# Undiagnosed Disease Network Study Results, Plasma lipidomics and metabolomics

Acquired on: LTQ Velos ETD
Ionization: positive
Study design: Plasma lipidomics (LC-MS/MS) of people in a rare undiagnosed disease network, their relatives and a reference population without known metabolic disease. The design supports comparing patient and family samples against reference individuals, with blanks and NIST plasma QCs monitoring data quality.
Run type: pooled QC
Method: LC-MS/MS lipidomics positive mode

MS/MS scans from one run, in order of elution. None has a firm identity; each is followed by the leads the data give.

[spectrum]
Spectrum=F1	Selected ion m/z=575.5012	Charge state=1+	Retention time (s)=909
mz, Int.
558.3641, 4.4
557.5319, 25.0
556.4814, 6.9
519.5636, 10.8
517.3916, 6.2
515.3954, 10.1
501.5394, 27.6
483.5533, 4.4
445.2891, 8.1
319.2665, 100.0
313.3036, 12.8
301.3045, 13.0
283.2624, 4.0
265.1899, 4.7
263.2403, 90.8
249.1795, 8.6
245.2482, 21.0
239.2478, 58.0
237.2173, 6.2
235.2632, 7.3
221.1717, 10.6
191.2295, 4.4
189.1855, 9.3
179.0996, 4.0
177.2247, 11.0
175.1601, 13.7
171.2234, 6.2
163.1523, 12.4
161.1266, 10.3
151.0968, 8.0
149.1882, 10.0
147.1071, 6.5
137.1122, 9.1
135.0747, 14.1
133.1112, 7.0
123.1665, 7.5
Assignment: Ion formula probably C37H67O4+.

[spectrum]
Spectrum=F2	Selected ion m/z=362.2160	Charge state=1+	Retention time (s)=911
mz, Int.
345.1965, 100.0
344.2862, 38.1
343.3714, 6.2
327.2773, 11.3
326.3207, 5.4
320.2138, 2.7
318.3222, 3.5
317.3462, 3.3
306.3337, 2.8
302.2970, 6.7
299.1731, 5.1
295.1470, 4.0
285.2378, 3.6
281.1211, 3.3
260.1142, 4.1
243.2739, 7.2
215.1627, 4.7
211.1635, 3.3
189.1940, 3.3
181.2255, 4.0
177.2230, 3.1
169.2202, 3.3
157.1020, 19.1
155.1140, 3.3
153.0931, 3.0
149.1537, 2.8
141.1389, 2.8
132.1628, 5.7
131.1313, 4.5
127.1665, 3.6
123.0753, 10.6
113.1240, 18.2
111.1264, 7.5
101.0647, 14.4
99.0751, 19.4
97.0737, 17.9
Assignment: The ion is C17H32NO7+. This scan alone may not settle the call.

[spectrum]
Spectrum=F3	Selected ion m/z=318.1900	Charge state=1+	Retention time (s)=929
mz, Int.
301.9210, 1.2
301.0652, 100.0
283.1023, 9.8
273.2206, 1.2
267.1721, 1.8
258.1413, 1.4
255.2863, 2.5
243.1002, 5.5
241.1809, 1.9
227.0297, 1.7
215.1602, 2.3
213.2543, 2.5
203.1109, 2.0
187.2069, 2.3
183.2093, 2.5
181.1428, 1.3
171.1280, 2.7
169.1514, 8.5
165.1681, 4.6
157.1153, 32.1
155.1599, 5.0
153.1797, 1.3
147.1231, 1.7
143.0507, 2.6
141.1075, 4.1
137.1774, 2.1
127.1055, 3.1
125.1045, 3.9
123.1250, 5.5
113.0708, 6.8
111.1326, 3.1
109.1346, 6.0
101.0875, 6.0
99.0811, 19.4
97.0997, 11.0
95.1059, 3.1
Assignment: The ion is C15H28NO6+. This scan alone may not settle the call. Much of the strong signal is not assigned to this ion.

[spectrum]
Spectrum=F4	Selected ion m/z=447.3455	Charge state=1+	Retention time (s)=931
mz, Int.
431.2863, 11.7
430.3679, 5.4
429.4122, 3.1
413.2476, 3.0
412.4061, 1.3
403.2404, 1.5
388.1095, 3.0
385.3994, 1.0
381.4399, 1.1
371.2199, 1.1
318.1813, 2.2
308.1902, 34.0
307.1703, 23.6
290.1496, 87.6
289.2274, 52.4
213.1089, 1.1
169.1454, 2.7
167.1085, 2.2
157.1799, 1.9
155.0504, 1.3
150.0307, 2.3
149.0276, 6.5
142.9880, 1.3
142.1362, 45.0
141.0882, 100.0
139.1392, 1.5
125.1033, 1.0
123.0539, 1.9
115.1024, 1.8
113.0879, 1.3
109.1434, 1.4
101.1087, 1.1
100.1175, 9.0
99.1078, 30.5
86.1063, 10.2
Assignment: Ion formula probably C28H47O4+. Much of the strong signal is not assigned to this ion.

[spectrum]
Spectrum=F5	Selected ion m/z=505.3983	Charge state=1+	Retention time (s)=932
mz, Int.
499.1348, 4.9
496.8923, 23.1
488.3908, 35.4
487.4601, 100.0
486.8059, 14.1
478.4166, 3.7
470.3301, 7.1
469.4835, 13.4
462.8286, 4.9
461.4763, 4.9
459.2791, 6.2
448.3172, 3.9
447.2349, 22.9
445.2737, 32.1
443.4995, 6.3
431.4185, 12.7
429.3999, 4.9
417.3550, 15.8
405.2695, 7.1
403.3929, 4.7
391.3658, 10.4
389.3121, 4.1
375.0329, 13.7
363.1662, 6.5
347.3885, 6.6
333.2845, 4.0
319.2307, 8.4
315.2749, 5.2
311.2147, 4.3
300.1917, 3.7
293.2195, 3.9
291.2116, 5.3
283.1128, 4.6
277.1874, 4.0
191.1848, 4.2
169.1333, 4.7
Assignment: Ion formula probably C30H53N2O4+. This scan alone may not settle the call.

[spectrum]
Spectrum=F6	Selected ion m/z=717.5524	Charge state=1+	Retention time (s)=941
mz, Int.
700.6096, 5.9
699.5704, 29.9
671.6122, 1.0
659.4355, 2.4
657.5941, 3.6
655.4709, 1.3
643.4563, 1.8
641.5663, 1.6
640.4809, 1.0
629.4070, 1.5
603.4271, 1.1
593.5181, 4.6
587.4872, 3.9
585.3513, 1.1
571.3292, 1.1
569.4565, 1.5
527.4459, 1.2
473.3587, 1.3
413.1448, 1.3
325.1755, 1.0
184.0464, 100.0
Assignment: A weak lead: SM 34:2;O3, C39H77N2O7P, [M+H]+. This scan alone may not settle the call. Confidence 0.67.
Fragment ions: 184.0464 C7H8N2O4+•

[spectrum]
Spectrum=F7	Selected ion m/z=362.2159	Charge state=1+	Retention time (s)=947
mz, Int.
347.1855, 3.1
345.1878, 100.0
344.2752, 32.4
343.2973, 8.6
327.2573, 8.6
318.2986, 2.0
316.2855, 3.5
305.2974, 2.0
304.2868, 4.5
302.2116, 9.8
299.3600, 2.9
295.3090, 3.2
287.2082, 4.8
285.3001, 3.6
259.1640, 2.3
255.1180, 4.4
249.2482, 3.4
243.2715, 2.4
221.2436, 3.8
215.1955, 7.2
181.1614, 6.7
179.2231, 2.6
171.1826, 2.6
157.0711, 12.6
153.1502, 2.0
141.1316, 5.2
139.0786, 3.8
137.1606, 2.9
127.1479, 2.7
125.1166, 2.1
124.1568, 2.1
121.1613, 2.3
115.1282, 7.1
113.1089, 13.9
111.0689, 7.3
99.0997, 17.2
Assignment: The ion is C17H32NO7+. This scan alone may not settle the call.

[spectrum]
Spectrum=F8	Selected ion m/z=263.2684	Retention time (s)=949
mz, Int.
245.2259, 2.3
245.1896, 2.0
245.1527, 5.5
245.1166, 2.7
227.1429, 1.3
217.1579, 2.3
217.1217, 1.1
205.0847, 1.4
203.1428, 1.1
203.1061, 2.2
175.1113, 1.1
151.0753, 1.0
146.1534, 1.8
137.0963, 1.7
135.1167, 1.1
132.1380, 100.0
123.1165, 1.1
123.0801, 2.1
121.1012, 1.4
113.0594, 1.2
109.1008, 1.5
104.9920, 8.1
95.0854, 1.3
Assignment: Ion formula probably C14H35N2O2+. Confidence 0.74.
Fragment ions: 132.1380 C7H18NO+

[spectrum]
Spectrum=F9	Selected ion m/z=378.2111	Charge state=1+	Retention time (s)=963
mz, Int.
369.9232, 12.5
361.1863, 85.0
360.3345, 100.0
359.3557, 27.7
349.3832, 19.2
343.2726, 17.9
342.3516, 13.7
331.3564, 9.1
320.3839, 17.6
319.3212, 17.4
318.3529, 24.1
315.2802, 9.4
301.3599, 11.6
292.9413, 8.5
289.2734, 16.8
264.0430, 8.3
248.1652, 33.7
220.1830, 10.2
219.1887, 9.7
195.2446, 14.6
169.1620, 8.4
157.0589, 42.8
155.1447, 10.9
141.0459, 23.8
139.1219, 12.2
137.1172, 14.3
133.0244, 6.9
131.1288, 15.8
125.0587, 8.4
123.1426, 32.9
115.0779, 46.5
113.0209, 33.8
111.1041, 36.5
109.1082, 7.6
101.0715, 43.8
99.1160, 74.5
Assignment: Ion formula probably C17H32NO8+. This scan alone may not settle the call.

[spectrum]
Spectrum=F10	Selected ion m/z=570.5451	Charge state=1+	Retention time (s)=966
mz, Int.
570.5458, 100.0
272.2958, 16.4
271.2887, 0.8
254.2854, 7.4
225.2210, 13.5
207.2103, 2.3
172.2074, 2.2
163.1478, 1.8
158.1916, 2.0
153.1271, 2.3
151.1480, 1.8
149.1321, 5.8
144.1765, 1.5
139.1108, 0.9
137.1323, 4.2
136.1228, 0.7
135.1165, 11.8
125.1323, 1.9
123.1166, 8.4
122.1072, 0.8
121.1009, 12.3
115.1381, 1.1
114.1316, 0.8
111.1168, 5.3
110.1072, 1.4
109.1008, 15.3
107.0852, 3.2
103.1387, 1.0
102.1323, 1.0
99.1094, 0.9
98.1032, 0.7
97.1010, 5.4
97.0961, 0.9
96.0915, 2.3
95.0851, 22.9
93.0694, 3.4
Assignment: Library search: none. Formula: undetermined. By mass alone: 163.1478 C12H19+, 153.1271 C10H17O+, 151.1480 C11H19+, 149.1321 C11H17+, 137.1323 C10H17+, 135.1165 C10H15+, 125.1323 C9H17+, 123.1166 C9H15+, 121.1009 C9H13+, 111.1168 C8H15+, 109.1008 C8H13+, 107.0852 C8H11+, 97.1010 C7H13+, 95.0851 C7H11+, 93.0694 C7H9+.

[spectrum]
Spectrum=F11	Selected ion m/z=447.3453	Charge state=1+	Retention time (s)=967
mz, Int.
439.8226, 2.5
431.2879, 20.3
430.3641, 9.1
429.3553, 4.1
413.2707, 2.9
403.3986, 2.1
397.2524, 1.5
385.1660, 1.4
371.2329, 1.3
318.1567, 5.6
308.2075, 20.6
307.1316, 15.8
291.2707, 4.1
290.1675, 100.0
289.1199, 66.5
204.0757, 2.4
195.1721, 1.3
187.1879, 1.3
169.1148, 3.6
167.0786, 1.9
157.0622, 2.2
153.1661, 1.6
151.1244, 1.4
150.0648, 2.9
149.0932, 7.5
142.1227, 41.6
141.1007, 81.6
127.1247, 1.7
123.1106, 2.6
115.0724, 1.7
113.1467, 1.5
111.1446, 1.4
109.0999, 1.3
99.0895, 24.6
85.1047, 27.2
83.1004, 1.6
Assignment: Ion formula probably C28H47O4+. This scan alone may not settle the call. Much of the strong signal is not assigned to this ion.

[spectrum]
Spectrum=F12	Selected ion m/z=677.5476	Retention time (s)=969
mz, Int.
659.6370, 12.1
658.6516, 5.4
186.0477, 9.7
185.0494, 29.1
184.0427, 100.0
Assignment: Ion formula probably C37H76N2O6P+. The selected precursor is its M+2 isotope peak. Confidence 0.53.

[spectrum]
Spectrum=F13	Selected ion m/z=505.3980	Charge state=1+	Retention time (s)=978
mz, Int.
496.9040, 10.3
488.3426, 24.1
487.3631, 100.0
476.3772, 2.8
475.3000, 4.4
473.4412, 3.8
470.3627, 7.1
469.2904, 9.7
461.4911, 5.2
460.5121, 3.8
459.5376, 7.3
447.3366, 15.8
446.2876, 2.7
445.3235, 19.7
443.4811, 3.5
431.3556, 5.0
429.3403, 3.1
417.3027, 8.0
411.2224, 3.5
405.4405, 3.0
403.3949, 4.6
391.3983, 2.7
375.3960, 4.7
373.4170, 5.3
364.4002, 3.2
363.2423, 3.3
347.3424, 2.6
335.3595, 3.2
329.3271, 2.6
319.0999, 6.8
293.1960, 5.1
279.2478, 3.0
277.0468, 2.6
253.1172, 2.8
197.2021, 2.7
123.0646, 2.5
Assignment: Ion formula probably C30H53N2O4+. Confidence 0.53.
Fragment ions: 470.3627 C30H48NO3+; 487.3631 C30H49NO4+•

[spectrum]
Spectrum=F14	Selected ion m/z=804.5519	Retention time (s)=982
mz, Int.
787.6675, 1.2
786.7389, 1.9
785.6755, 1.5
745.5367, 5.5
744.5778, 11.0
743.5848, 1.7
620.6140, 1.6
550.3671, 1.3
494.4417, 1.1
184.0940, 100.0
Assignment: Ion formula probably C46H79NO8P+. This scan alone may not settle the call.

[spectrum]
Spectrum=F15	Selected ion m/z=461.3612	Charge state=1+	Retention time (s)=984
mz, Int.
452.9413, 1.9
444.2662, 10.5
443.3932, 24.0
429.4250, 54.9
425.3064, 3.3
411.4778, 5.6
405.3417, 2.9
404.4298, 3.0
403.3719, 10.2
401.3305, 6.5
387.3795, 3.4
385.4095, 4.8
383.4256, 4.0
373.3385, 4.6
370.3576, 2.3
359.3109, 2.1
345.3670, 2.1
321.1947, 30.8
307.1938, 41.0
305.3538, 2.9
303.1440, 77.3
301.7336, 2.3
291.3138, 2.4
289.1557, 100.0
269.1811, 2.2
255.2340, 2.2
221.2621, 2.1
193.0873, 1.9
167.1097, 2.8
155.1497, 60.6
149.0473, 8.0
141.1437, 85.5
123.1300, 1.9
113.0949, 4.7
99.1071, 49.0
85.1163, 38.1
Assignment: Ion formula probably C29H49O4+. This scan alone may not settle the call. Much of the strong signal is not assigned to this ion.
